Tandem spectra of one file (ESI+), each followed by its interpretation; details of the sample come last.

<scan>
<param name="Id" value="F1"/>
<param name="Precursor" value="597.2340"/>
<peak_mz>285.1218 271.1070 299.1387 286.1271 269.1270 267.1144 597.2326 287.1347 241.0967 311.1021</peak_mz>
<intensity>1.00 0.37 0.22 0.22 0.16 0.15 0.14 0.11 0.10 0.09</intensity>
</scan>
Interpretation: C33H33N4O7+; most likely C33H32N4O7 as [M+H]+. No structure assigned. RT 5.2 min.
Fragment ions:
597.2326 = C33H33N4O7+ precursor
311.1021 = C17H15N2O4+
299.1387 = C17H19N2O3+
287.1347 = C11H19N4O5+
285.1218 = C13H19NO6+•
271.1070 = C15H15N2O3+
269.1270 = C13H19NO5+•
241.0967 = C14H13N2O2+

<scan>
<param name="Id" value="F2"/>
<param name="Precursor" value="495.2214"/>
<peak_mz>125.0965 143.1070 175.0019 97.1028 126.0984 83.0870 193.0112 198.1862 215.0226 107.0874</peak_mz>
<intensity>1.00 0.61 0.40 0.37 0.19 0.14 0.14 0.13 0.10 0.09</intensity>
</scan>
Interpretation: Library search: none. No confident formula. Small ions: 143.1070 C8H15O2+, 125.0965 C8H13O+. RT 5.4 min.

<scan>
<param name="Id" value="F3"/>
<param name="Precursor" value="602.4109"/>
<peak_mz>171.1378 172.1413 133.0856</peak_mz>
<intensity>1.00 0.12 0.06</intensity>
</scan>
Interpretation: Tentatively CCCCCCCC(=O)OCCOCCOCCOCCOCCOCCOCCOCCOCCOCCO (C28H56O12, [M+NH4]+). RT 5.6 min.
Structure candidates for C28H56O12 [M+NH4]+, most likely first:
CCCCCCCC(=O)OCCOCCOCCOCCOCCOCCOCCOCCOCCOCCO (0.58)
CCCCC(CC)C(=O)OCCOCCOCCOCCOCCOCCOCCOCCOCCOCCO (0.19)
other (0.23)
Fragment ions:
171.1378 = C10H19O2+
133.0856 = C6H13O3+

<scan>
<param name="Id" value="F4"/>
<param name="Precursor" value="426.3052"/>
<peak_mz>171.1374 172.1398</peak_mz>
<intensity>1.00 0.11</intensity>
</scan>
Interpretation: Tentatively CCCCCCCC(=O)OCCOCCOCCOCCOCCOCCO (C20H40O8, [M+NH4]+). Class: Fatty Acyls. RT 5.5 min.
Structure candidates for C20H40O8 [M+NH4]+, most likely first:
CCCCCCCC(=O)OCCOCCOCCOCCOCCOCCO (0.51)
other (0.49)
Fragment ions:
171.1374 = C10H19O2+

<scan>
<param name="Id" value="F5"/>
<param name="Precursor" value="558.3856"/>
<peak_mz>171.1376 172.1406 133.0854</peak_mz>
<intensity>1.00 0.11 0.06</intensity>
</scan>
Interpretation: Likely CCCCCCCC(=O)OCCOCCOCCOCCOCCOCCOCCOCCOCCO (C26H52O11, [M+NH4]+). RT 5.6 min.
Structure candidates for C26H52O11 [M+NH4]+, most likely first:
CCCCCCCC(=O)OCCOCCOCCOCCOCCOCCOCCOCCOCCO (0.74)
CCCCC(CC)C(=O)OCCOCCOCCOCCOCCOCCOCCOCCOCCO (0.05)
other (0.21)
Fragment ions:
171.1376 = C10H19O2+
133.0854 = C6H13O3+

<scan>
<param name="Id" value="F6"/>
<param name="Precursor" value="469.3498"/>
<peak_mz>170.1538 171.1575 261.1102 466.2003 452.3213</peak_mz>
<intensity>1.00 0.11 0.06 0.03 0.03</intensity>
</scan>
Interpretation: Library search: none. No confident formula. RT 4.7 min.

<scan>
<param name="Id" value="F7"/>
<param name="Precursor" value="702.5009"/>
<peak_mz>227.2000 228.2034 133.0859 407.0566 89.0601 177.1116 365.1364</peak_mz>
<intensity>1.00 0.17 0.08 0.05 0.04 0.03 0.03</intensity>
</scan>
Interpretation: Likely CCCCCCCCCCCC(=O)OCCOCCOCCOCCOCCOCCOCCOCCOCCOCCOCCO or a close isomer (C34H68O13, [M+NH4]+). Class: Fatty Acyls. RT 7.0 min.
Structure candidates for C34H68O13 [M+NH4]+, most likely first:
CCCCCCCCCCCC(=O)OCCOCCOCCOCCOCCOCCOCCOCCOCCOCCOCCO (0.75)
other (0.25)
Fragment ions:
227.2000 = C14H27O2+
133.0859 = C6H13O3+
89.0601 = C4H9O2+

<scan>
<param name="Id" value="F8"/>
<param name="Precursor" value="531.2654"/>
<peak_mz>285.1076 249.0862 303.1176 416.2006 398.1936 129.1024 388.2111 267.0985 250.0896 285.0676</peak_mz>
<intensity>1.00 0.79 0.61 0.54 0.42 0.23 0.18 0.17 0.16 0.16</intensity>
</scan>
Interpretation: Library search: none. No confident formula. Small ions: 129.1024 C6H13N2O+. RT 2.8 min.

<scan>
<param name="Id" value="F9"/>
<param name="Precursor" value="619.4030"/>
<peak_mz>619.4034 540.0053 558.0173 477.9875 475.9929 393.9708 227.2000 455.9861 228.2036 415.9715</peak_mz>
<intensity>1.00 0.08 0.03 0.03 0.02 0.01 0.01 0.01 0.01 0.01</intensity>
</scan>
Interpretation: Tentative composition C30H60NaO11+. RT 7.0 min.

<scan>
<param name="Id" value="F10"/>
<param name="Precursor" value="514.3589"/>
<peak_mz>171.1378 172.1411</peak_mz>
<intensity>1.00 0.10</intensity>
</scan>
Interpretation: Tentatively CCCCCCCC(=O)OCCOCCOCCOCCOCCOCCOCCOCCO (C24H48O10, [M+NH4]+). RT 5.6 min.
Structure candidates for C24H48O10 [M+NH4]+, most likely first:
CCCCCCCC(=O)OCCOCCOCCOCCOCCOCCOCCOCCO (0.69)
other (0.31)
Fragment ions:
171.1378 = C10H19O2+

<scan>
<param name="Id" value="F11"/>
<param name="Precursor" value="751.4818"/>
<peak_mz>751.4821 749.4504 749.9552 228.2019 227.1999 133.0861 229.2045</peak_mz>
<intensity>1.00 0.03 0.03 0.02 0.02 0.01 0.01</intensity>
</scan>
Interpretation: Ion formula C36H72NaO14+; adduct and structure open. This ion alone may not settle the call. RT 7.0 min.

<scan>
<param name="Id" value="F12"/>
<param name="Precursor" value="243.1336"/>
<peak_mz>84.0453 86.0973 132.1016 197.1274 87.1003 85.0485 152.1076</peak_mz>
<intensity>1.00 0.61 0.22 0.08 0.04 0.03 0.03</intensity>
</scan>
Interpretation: C11H19N2O4+; most likely C11H18N2O4 as [M+H]+. No structure assigned. This scan alone may not settle the call. RT 2.6 min.
Structure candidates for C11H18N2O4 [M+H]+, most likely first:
Pyroglutamylleucine, CC(C)CC(NC(=O)C1CCC(=O)N1)C(=O)O (0.21)
other (0.79)
Fragment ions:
132.1016 = C6H14NO2+
86.0973 = C5H12N+
84.0453 = C4H6NO+

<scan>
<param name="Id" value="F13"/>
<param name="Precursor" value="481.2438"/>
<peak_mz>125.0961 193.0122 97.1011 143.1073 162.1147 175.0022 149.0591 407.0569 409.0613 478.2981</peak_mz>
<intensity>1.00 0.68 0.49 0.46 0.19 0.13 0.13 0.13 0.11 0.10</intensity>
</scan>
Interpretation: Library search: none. Candidate ion formulas, none certain: C26H33N4O5+, score 0.11. Small ions: 143.1073 C8H15O2+, 125.0961 C8H13O+, 97.1011 C7H13+. RT 5.5 min.

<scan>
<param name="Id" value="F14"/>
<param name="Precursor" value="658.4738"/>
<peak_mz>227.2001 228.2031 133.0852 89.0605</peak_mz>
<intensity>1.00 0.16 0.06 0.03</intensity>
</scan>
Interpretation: Likely CCCCCCCCCCCC(=O)OCCOCCOCCOCCOCCOCCOCCOCCOCCOCCO or a close isomer (C32H64O12, [M+NH4]+). RT 7.0 min.
Structure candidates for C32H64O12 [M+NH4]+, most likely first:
CCCCCCCCCCCC(=O)OCCOCCOCCOCCOCCOCCOCCOCCOCCOCCO (0.75)
other (0.25)
Fragment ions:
227.2001 = C14H27O2+
133.0852 = C6H13O3+

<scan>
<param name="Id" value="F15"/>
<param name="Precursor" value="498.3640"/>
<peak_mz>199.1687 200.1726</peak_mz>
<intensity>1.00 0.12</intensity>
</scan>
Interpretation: Likely CCCCCCCCCC(=O)OCCOCCOCCOCCOCCOCCOCCO (C24H48O9, [M+NH4]+). RT 6.3 min.
Structure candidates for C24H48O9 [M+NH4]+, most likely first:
CCCCCCCCCC(=O)OCCOCCOCCOCCOCCOCCOCCO (0.71)
other (0.29)
Fragment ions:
199.1687 = C12H23O2+

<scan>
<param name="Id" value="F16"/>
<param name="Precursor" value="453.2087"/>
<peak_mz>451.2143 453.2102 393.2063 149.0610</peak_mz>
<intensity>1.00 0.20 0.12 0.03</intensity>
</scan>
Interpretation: Ion formula C18H38KO10+; adduct and structure open. This ion alone may not settle the call. Some main peaks are unassigned, so the spectrum may be mixed. RT 3.0 min.

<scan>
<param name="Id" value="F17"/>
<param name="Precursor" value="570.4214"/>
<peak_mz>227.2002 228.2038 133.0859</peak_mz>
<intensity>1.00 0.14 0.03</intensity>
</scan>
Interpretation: Likely CCCCCCCCCCCC(=O)OCCOCCOCCOCCOCCOCCOCCOCCO or a close isomer (C28H56O10, [M+NH4]+). RT 7.0 min.
Structure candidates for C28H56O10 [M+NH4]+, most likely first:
CCCCCCCCCCCC(=O)OCCOCCOCCOCCOCCOCCOCCOCCO (0.76)
other (0.24)
Fragment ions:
227.2002 = C14H27O2+

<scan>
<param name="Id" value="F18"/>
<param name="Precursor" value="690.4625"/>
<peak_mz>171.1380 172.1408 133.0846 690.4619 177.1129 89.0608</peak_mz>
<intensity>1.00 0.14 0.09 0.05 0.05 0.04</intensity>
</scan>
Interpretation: Likely CCCCCCCC(=O)OCCOCCOCCOCCOCCOCCOCCOCCOCCOCCOCCOCCO (C32H64O14, [M+NH4]+). Class: Fatty Acyls. RT 5.7 min.
Structure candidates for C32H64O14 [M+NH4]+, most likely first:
CCCCCCCC(=O)OCCOCCOCCOCCOCCOCCOCCOCCOCCOCCOCCOCCO (0.78)
other (0.22)
Fragment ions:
690.4619 = C32H68NO14+ precursor
177.1129 = C8H17O4+
171.1380 = C10H19O2+

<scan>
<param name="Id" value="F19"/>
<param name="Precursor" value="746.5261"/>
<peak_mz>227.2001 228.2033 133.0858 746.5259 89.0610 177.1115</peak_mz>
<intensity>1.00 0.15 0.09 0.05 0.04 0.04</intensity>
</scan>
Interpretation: Likely CCCCCCCCCCCC(=O)OCCOCCOCCOCCOCCOCCOCCOCCOCCOCCOCCOCCO or a close isomer (C36H72O14, [M+NH4]+). RT 7.0 min.
Structure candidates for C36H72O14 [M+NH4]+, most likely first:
CCCCCCCCCCCC(=O)OCCOCCOCCOCCOCCOCCOCCOCCOCCOCCOCCOCCO (0.72)
other (0.28)
Fragment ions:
746.5259 = C36H76NO14+ precursor
227.2001 = C14H27O2+
133.0858 = C6H13O3+

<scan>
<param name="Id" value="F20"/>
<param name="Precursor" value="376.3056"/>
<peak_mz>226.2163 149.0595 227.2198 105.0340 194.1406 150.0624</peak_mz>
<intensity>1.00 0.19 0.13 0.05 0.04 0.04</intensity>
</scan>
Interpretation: Tentatively CCCCCCCCCCCC(=O)NCCOCCOCCOCCO or a related isomer (C20H41NO5, [M+H]+). Class: Carboxylic acids and derivatives. RT 6.0 min.
Structure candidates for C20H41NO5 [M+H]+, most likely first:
CCCCCCCCCCCC(=O)NCCOCCOCCOCCO (0.64)
other (0.36)
Fragment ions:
226.2163 = C14H28NO+
149.0595 = C9H9O2+
105.0340 = C7H5O+

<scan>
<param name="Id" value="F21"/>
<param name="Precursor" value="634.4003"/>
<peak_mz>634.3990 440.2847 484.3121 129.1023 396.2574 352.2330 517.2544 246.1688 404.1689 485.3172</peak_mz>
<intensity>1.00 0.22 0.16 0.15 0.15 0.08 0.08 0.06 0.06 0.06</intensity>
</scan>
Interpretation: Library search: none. No confident formula. Small ions: 129.1023 C6H13N2O+. RT 2.9 min.

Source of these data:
Species: Homo sapiens
Acquired on: maXis
Preparation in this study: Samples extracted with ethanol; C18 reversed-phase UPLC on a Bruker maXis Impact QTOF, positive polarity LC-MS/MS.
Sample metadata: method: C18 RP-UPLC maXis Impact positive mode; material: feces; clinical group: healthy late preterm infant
